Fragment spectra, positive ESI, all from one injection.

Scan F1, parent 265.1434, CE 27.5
69.0344;440 C4H5O+ | 91.0548;469 C7H7+ | 93.0705;378 C7H9+ | 95.0498;306 C6H7O+ | 97.0291;319 C5H5O2+ | 105.0704;581 C8H9+ | 119.0859;813 C9H11+ | 121.0651;594 C8H9O+ | 122.0716;999 | 129.0699;361 C10H9+ | 131.0859;378 C10H11+ | 133.0651;317 C9H9O+ | 135.0806;694 C9H11O+ | 145.1011;314 C11H13+ | 147.0806;367 C10H11O+ | 151.0755;585 C9H11O2+ | 159.0806;644 C11H11O+ | 159.1169;367 C12H15+ | 161.0965;381 C11H13O+ | 175.0755;964 C11H11O2+ | 175.1120;342 C12H15O+ | 187.1119;392 C13H15O+ | 203.1065;447 C13H15O2+ | 217.0860;725 C13H13O3+ | 235.0967;517 C13H15O4+ | 247.0962;508 | 247.1331;524 C15H19O3+ | 265.1430;446 precursor
Which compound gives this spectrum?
C15H21O4+; most likely C15H20O4 as [M+H]+. No structure assigned. Estimated probability 0.93.

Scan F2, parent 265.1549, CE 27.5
55.0551;108 C4H7+ | 72.0816;999 C4H10N+ | 120.0811;120 C8H10N+ | 166.0865;119 C9H12NO2+ | 265.1543;86 precursor
Best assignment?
[M+H]+ of C14H20N2O3; probably Valylphenylalanine, CC(C)C(N)C(=O)NC(Cc1ccccc1)C(=O)O or a near isomer. Class: Carboxylic acids and derivatives. Estimated probability 0.76.
Chance of each structure for C14H20N2O3 [M+H]+: Valylphenylalanine, CC(C)C(N)C(=O)NC(Cc1ccccc1)C(=O)O, p=76%; none of these, p=24%

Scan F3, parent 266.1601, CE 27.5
60.0817;65 C3H10N+ | 73.0292;21 C3H5O2+ | 85.0290;33 C4H5O2+ | 87.0448;50 C4H7O2+ | 102.0095;19 | 104.1075;454 C5H14NO+ | 266.1601;999 precursor
What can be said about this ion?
C11H24NO6+; most likely C11H24NO6 as [M]+. No structure assigned. Estimated probability 0.87.
Chance of each structure for C11H24NO6 [M]+: C[N+](C)(C)CCOC1OC(CO)C(O)C(O)C1O, p=52%; C[N+](C)(C)CCOCC1OC(O)C(O)C(O)C1O, p=7%; none of these, p=41%

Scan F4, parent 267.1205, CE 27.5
55.0551;12 C4H7+ | 56.9656;9 | 67.0551;15 C5H7+ | 69.0342;10 C4H5O+ | 79.0549;17 C6H7+ | 81.0342;16 C5H5O+ | 81.0705;32 C6H9+ | 91.0547;18 C7H7+ | 93.0706;12 C7H9+ | 95.0498;12 C6H7O+ | 95.0864;14 C7H11+ | 98.9759;12 | 105.0337;8 C7H5O+ | 105.0702;25 C8H9+ | 107.0494;11 C7H7O+ | 107.0861;13 C8H11+ | 109.0655;10 C7H9O+ | 109.1015;8 C8H13+ | 119.0859;12 C9H11+ | 121.0285;41 C7H5O2+ | 121.0654;14 C8H9O+ | 121.1014;26 C9H13+ | 131.0856;11 C10H11+ | 133.1012;13 C10H13+ | 147.1171;13 C11H15+ | 161.0961;12 C11H13O+ | 249.1113;13 C12H18NaO4+ | 267.1206;999 precursor
What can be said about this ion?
Tentative composition C12H20NaO5+. The call may need more than this one scan. Estimated probability 0.61.

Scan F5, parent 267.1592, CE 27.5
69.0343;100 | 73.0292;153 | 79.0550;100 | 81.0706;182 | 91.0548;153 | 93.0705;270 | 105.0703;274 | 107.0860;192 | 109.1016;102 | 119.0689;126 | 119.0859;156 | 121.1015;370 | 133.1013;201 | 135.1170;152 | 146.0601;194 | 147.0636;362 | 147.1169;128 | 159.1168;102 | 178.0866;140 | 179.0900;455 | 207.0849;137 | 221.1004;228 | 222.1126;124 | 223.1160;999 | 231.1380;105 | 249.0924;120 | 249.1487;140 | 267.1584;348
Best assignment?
The ion is C15H23O4+.

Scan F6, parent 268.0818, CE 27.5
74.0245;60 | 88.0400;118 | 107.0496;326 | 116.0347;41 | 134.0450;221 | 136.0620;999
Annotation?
C12H14NO6+; most likely C12H13NO6 as [M+H]+. No structure assigned. Some main peaks are unassigned, so the spectrum may be mixed.

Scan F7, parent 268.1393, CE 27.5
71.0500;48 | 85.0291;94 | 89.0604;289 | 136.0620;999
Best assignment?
C10H22NO7+; most likely C10H18O7 as [M+NH4]+. No structure assigned. Some main peaks are unassigned, so the spectrum may be mixed.

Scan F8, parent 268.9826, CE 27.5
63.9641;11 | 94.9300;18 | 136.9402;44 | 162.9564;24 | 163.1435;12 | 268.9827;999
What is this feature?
Reads as inorganic or metal-containing ion. Estimated probability 0.80.

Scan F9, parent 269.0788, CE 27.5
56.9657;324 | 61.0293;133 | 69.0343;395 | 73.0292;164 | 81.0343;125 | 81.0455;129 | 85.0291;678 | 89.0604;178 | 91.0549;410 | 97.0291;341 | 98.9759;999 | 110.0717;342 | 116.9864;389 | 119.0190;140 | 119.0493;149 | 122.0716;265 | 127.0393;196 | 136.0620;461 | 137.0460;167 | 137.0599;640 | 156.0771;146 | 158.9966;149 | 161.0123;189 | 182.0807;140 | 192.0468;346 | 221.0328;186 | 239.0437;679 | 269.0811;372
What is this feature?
Low-mass fragments fit 156.0771 C6H10N3O2+, 137.0460 C5H5N4O+, 136.0620 C5H6N5+, 127.0393 C6H7O3+, 122.0716 C6H8N3+, 110.0717 C5H8N3+, 97.0291 C5H5O2+, 91.0549 C7H7+, 89.0604 C4H9O2+, 85.0291 C4H5O2+.

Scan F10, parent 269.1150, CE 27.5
55.0552;142 C4H7+ | 59.0501;116 C3H7O+ | 67.0551;127 C5H7+ | 69.0344;125 C4H5O+ | 69.0708;302 C5H9+ | 70.9445;138 | 70.9479;95 | 79.0550;281 C6H7+ | 81.0706;579 C6H9+ | 91.0549;224 C7H7+ | 93.0705;710 C7H9+ | 95.0862;450 C7H11+ | 97.0653;176 C6H9O+ | 98.9848;137 H4O4P+ | 107.0134;228 | 107.0495;117 C7H7O+ | 107.0860;871 C8H11+ | 109.1015;367 C8H13+ | 119.0860;87 C9H11+ | 121.0295;102 C7H5O2+ | 121.0651;94 C8H9O+ | 135.1172;999 C10H15+ | 136.0621;152 | 137.0661;104 | 153.1275;723 | 206.2525;94 | 237.0947;272 | 251.0185;779
Annotation?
Tentative composition C10H22O6P+. Estimated probability 0.60.

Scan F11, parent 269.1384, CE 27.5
75.0449;139 C3H7O2+ | 79.0550;274 C6H7+ | 81.0706;321 C6H9+ | 91.0549;271 C7H7+ | 93.0705;339 C7H9+ | 95.0861;177 C7H11+ | 97.0654;171 C6H9O+ | 105.0703;311 C8H9+ | 107.0861;198 C8H11+ | 109.0653;157 C7H9O+ | 121.0652;428 C8H9O+ | 125.0601;191 C7H9O2+ | 135.0442;320 C8H7O2+ | 145.1012;360 C11H13+ | 150.0552;514 | 159.1168;194 C12H15+ | 163.0393;372 | 163.1121;467 C11H15O+ | 167.0706;434 C9H11O3+ | 173.0965;317 C12H13O+ | 187.1118;288 C13H15O+ | 191.1069;152 C12H15O2+ | 195.0655;999 C10H11O4+ | 205.1225;141 C13H17O2+ | 209.0810;232 C11H13O4+ | 215.1069;303 C14H15O2+ | 233.1175;209 C14H17O3+ | 237.0760;170
What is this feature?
C14H21O5+; most likely C14H20O5 as [M+H]+. No structure assigned. Estimated probability 0.82.

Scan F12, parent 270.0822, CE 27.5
59.0501;187 C3H7O+ | 73.0656;93 C4H9O+ | 75.0449;111 C3H7O2+ | 85.0290;44 C4H5O2+ | 87.0447;292 C4H7O2+ | 89.0604;49 C4H9O2+ | 98.9759;43 | 103.0396;125 C4H7O3+ | 105.0703;52 | 120.0808;41 | 131.0339;144 C5H7O4+ | 132.0809;77 | 136.0619;121 | 161.0446;417 C6H9O5+ | 206.1179;55 | 217.0346;999 C8H9O7+ | 224.1288;197 | 235.0454;260 C8H11O8+ | 252.1230;62
What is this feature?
C8H16NO9+; most likely C8H12O9 as [M+NH4]+. No structure assigned. Estimated probability 0.80.

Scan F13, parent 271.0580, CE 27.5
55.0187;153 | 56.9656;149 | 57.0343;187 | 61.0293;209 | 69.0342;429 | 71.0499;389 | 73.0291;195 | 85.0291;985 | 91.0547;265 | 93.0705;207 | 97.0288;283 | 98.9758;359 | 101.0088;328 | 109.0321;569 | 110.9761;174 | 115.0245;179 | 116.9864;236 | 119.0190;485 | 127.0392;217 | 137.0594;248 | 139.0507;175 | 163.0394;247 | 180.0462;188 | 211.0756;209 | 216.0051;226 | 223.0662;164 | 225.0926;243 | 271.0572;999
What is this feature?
Low-mass fragments fit 139.0507 C6H7N2O2+, 127.0392 C6H7O3+, 97.0288 C5H5O2+, 93.0705 C7H9+, 91.0547 C7H7+, 85.0291 C4H5O2+, 73.0291 C3H5O2+.

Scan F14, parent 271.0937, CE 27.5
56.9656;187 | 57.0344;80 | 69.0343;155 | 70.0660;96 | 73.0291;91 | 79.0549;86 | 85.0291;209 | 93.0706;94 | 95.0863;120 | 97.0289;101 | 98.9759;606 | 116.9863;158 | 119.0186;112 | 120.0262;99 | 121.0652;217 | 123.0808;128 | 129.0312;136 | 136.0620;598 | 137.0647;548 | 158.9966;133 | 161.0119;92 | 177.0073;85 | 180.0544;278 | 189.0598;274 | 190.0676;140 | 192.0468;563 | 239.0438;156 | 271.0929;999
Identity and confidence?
Low-mass fragments fit 136.0620 C5H6N5+, 123.0808 C8H11O+, 121.0652 C8H9O+, 97.0289 C5H5O2+, 95.0863 C7H11+, 93.0706 C7H9+, 85.0291 C4H5O2+, 79.0549 C6H7+, 73.0291 C3H5O2+.

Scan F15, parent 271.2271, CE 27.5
55.0551;623 C4H7+ | 57.0708;172 C4H9+ | 67.0551;509 C5H7+ | 69.0707;999 C5H9+ | 79.0549;227 C6H7+ | 81.0706;782 C6H9+ | 83.0862;643 C6H11+ | 91.0548;264 C7H7+ | 93.0704;371 C7H9+ | 95.0861;762 C7H11+ | 97.1018;624 C7H13+ | 105.0704;216 C8H9+ | 107.0861;230 C8H11+ | 109.1016;338 C8H13+ | 111.1173;303 C8H15+ | 119.0860;228 C9H11+ | 121.0651;487 C8H9O+ | 121.1013;350 C9H13+ | 123.1171;163 C9H15+ | 133.1013;289 C10H13+ | 135.1170;309 C10H15+ | 147.1169;235 C11H15+ | 161.1328;202 | 165.0698;165 | 211.0752;148 | 217.1953;503 C16H25+ | 235.2059;430 C16H27O+ | 253.2164;227 C16H29O2+
Identity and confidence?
The ion is C16H31O3+. Estimated probability 1.00.

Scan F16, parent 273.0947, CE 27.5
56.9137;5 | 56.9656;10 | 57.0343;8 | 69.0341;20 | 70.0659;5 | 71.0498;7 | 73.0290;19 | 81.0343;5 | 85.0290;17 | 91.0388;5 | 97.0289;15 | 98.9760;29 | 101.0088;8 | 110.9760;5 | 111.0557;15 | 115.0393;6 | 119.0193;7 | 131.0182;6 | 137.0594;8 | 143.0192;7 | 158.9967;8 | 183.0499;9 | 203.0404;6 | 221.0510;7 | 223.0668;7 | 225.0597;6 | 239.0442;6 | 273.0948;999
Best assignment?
Low-mass fragments fit 115.0393 C5H7O3+, 111.0557 C5H7N2O+, 97.0289 C5H5O2+, 91.0388 C3H7O3+, 85.0290 C4H5O2+, 73.0290 C3H5O2+, 71.0498 C4H7O+, 69.0341 C4H5O+.

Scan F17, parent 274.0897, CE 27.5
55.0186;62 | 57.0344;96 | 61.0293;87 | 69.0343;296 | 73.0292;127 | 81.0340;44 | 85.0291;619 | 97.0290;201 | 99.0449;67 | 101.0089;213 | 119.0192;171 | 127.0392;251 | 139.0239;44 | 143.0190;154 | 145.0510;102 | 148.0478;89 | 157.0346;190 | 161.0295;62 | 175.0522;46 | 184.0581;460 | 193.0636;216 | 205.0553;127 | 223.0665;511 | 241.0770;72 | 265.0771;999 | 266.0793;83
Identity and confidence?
Low-mass fragments fit 145.0510 C7H5N4+, 99.0449 C5H7O2+, 97.0290 C5H5O2+, 85.0291 C4H5O2+.

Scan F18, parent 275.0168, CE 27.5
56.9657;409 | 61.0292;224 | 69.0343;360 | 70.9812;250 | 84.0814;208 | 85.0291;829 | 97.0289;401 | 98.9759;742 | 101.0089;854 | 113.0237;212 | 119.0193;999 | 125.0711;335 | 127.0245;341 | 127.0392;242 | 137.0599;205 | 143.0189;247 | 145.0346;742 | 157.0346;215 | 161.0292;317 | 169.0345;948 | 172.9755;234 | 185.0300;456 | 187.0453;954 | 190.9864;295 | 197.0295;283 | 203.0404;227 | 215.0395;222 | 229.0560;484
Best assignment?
Low-mass fragments fit 113.0237 C5H5O3+, 97.0289 C5H5O2+, 85.0291 C4H5O2+.

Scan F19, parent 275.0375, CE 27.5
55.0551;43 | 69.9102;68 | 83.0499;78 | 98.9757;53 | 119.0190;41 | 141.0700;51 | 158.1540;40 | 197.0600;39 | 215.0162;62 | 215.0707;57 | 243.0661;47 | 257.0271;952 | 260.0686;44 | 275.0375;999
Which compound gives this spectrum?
Formula candidates: C14H11O4S+ (63% of fragment height); C8H12NaO9+ (41% of fragment height). If right, neutral C14H10O4S, [M+H]+. Under C14H11O4S+: assigned ions: 257.0271 C14H9O3S+, 243.0661 C14H11O4+, 215.0707 C13H11O3+, 215.0162 C12H7O2S+, 197.0600 C13H9O2+, 141.0700 C11H9+, 98.9757 H3O4S+. Neutral losses: H2O to 257.0271.

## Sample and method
Organism listed for the study: Osmanthus fragrans
Mass spectrometer: Q Exactive
Data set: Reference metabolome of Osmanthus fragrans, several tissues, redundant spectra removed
